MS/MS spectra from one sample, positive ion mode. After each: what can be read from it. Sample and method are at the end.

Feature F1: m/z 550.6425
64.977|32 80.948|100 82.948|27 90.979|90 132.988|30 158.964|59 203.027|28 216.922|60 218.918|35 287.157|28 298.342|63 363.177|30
Reads as inorganic or metal-containing ion. Observed at 12.6 min.

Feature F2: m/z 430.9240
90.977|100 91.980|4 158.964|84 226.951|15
Reads as inorganic or metal-containing ion. Observed at 13.1 min.

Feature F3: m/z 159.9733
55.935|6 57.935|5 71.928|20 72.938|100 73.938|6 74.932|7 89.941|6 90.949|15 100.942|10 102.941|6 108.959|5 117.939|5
Reads as inorganic or metal-containing ion. Observed at 13.4 min.

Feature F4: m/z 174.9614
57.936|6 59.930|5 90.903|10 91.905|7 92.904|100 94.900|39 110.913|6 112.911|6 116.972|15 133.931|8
Reads as inorganic or metal-containing ion. Observed at 13.3 min.

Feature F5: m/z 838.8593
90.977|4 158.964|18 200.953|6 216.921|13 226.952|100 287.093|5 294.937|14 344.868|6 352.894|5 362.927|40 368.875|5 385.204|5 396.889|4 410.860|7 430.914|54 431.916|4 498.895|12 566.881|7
Likely salt cluster ion: C12H8O20F6Na11+. Observed at 13.1 min.

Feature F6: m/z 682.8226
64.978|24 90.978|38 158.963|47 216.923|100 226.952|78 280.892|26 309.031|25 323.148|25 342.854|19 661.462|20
Reads as inorganic or metal-containing ion. Observed at 12.6 min.

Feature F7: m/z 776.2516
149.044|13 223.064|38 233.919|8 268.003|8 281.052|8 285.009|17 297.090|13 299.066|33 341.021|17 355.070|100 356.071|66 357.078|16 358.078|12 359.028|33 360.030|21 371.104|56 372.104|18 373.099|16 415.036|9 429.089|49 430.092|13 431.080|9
Reads as siloxane background ion. Observed at 10.7 min.

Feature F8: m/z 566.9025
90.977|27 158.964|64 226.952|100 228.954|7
Reads as inorganic or metal-containing ion. Observed at 13.1 min.

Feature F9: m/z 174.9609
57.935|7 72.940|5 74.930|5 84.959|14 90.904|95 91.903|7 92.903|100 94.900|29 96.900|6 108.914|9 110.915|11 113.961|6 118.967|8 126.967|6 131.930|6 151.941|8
Reads as inorganic or metal-containing ion. Observed at 13.3 min.

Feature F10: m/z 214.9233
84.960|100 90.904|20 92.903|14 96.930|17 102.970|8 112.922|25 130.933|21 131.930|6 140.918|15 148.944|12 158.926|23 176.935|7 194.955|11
Reads as inorganic or metal-containing ion. Observed at 13.4 min.

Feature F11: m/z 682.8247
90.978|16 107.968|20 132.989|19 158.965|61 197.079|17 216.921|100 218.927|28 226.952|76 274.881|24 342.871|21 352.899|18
Reads as inorganic or metal-containing ion. Observed at 12.8 min.

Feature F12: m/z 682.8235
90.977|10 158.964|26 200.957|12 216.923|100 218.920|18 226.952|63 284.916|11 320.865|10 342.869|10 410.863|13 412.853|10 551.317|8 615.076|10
Reads as inorganic or metal-containing ion. Observed at 13.1 min.

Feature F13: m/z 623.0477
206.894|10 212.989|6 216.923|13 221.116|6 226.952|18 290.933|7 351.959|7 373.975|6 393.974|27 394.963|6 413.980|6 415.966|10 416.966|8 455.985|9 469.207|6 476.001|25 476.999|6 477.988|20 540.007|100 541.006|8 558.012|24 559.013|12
Reads as inorganic or metal-containing ion. This scan alone may not settle the call. Observed at 11.5 min.

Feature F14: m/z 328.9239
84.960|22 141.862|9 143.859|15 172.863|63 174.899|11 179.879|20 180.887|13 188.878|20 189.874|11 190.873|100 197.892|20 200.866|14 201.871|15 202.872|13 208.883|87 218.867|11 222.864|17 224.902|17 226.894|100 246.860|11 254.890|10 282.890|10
Reads as inorganic or metal-containing ion. Observed at 13.5 min.

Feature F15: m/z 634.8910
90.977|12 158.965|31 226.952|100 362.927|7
Reads as inorganic or metal-containing ion. Observed at 13.2 min.

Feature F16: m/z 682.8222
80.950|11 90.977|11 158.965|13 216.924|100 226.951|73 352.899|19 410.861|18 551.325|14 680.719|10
Reads as inorganic or metal-containing ion. Observed at 13.1 min.

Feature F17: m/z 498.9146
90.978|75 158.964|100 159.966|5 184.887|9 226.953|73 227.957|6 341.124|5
Reads as inorganic or metal-containing ion. Observed at 13.1 min.

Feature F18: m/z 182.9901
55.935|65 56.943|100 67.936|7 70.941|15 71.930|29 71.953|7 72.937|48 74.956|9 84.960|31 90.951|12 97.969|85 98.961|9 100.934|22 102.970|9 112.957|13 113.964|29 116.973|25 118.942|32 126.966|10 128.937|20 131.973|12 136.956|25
Reads as inorganic or metal-containing ion. Observed at 13.5 min.

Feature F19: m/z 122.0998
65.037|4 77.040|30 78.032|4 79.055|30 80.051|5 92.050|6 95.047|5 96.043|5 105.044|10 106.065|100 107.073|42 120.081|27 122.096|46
C8H12N+; most likely C8H11N as [M+H]+. No structure assigned. Observed at 13.1 min.
Chance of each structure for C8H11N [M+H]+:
  2,4,6-Trimethylpyridine, Cc1cc(C)nc(C)c1 (0.25)
  2,4-Dimethylaniline, Cc1ccc(N)c(C)c1 (0.07)
  N,N-Dimethylaniline, CN(C)c1ccccc1 (0.04)
  other (0.64)
Fragment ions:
  m/z 122.096 precursor
  m/z 106.065 C7H8N+ (loss of CH4)
  m/z 92.050 C6H6N+ (loss of C2H6)
  m/z 80.051 C5H6N+ (loss of C3H6)
  m/z 79.055 C6H7+ (loss of C2H5N)
  m/z 78.032 C5H4N+ (loss of C3H8)
  m/z 77.040 C6H5+ (loss of C2H7N)
  m/z 65.037 C5H5+ (loss of C3H7N)

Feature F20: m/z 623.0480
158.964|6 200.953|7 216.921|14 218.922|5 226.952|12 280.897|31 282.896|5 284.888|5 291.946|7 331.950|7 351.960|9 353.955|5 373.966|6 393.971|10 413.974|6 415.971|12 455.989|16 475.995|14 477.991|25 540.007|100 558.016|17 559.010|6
Reads as inorganic or metal-containing ion. Observed at 13.2 min.

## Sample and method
Mass spectrometer: maXis
Run type: blank
Title: IBD Severity Part 2 Human Samples
Tags: Human, IBD, Fecal, Serum
MassIVE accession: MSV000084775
